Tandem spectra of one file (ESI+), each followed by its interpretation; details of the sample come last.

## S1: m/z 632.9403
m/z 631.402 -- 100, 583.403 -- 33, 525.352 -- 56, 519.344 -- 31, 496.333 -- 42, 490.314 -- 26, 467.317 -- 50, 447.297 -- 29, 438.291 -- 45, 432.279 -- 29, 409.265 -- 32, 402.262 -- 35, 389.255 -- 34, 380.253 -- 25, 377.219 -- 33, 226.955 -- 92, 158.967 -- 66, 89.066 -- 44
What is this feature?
Likely inorganic or metal-containing ion. A better scan would help confirm this. Confidence 0.74. Retention time: 714 s.

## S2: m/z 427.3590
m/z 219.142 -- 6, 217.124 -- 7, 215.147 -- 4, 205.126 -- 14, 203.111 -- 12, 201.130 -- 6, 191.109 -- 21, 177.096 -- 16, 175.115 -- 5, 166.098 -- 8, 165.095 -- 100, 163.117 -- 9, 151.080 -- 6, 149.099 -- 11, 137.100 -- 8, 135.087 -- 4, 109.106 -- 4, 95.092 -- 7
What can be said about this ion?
Ion formula C29H47O2+; adduct and structure open. A better scan would help confirm this. Much of the strong signal is not assigned to this ion. Retention time: 498 s.

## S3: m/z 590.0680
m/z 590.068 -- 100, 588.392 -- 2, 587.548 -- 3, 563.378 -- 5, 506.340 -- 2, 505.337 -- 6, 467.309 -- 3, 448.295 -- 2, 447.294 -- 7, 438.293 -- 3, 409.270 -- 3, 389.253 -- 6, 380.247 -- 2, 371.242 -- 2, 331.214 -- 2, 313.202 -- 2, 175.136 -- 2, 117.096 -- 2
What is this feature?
Likely inorganic or metal-containing ion. A better scan would help confirm this. Confidence 0.78. Retention time: 604 s.

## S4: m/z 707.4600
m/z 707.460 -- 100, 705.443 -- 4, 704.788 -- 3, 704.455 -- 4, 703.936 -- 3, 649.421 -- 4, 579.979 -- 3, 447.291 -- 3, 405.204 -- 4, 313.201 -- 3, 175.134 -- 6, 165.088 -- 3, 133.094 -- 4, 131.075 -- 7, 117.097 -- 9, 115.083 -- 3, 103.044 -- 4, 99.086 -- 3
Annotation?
Ion formula probably C34H68NaO13+. A better scan would help confirm this. Retention time: 494 s.

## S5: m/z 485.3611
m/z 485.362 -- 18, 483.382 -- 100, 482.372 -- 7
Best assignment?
Ion formula C29H50NaO4+; adduct and structure open. This ion alone may not settle the call. Much of the strong signal is not assigned to this ion. Retention time: 487 s.

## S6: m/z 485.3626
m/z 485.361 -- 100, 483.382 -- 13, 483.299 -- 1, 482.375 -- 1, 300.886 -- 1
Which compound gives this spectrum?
Ion formula C29H50NaO4+; adduct and structure open. This ion alone may not settle the call. Retention time: 496 s.

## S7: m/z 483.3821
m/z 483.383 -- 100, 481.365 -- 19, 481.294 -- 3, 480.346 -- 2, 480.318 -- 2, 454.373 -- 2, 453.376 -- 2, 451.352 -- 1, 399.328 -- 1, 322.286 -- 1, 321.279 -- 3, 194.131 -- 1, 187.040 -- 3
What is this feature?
Ion formula probably C30H52NaO3+. A better scan would help confirm this. Retention time: 489 s.

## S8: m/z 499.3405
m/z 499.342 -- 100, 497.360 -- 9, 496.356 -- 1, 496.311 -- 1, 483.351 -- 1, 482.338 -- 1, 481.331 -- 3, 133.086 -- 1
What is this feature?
Ion formula probably C29H48NaO5+. A better scan would help confirm this. Retention time: 486 s.

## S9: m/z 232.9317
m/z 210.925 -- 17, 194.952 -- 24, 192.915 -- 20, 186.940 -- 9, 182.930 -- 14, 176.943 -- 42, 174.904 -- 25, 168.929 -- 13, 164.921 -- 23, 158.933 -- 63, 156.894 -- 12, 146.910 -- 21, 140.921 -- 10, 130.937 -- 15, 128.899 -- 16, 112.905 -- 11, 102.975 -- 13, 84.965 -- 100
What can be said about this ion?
Likely inorganic or metal-containing ion. Confidence 0.80. Retention time: 750 s.

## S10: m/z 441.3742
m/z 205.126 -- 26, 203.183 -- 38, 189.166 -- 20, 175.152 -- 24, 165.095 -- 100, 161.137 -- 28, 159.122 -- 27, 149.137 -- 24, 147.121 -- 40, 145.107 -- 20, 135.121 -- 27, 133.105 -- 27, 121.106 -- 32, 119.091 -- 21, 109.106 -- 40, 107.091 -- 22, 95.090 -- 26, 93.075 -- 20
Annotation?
Ion formula probably C30H49O2+. Much of the strong signal is not assigned to this ion. Retention time: 459 s.

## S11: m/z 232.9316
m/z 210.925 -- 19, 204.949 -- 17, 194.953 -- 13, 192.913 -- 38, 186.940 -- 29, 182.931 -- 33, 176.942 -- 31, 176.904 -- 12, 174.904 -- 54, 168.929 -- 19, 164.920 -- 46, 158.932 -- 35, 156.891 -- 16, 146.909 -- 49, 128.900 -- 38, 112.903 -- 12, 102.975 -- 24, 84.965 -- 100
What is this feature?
Likely inorganic or metal-containing ion. Confidence 0.80. Retention time: 745 s.

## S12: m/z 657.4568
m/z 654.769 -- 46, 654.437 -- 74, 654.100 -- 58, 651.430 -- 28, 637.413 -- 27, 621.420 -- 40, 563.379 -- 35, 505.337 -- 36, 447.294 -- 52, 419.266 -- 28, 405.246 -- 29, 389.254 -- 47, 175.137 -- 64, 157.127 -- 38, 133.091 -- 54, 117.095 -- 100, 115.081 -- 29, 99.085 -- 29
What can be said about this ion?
Ion formula probably C34H66NaO10+. The call may need more than this one scan. Much of the strong signal is not assigned to this ion. Retention time: 573 s.

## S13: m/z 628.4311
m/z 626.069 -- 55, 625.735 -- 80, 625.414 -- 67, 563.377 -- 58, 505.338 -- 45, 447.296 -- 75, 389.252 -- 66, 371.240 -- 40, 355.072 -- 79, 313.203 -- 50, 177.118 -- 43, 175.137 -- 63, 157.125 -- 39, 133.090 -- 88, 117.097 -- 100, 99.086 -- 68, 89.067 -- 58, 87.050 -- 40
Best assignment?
Likely siloxane background ion. A better scan would help confirm this. Confidence 0.93. Retention time: 538 s.

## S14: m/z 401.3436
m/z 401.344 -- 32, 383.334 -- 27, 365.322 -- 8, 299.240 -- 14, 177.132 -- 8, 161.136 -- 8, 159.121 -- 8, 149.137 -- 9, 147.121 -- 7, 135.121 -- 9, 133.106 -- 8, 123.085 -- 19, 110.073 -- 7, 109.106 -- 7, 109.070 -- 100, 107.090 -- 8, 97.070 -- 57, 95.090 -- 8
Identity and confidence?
Fragment formulas: 383.334 C27H43O+, 365.322 C27H41+, 299.240 C21H31O+. Likely formula C27H44O2 ([M+H]+, ion C27H45O2+). Much of the strong signal is not assigned to this ion. Retention time: 491 s.

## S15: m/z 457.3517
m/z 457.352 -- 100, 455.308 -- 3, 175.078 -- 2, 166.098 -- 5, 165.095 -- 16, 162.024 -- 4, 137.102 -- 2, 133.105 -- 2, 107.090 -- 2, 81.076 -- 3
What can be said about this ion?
Ion formula probably C26H49O6+. A better scan would help confirm this. Retention time: 482 s.

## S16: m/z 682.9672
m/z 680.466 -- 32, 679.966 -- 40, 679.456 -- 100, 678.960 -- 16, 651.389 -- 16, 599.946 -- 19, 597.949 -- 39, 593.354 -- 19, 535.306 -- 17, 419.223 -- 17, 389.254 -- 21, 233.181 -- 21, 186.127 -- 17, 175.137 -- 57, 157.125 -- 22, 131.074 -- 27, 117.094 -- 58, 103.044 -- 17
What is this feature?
Fragments with one fitting formula: 157.125 C9H17O2+. Retention time: 492 s.

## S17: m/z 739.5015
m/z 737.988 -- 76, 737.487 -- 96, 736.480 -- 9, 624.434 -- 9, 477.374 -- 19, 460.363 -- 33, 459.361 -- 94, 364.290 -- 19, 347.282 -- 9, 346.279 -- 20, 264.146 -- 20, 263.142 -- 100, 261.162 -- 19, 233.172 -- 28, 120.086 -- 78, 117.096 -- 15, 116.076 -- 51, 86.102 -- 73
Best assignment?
Ion formula probably C42H67N4O7+. A better scan would help confirm this. Retention time: 472 s.

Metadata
Sample origin: Mus musculus
Instrument: impact
Extract: 50% methanol
Health: Chagas disease (infected)
Time: day 10 post-infection
Treatment: Trypanosoma cruzi infection (CL+Luc)
Method: LC-MS C18 positive ESI, maXis Impact
Material: feces
Infection phase: post
Latitude and longitude as deposited: 32.84 N, 117.26 W
MassIVE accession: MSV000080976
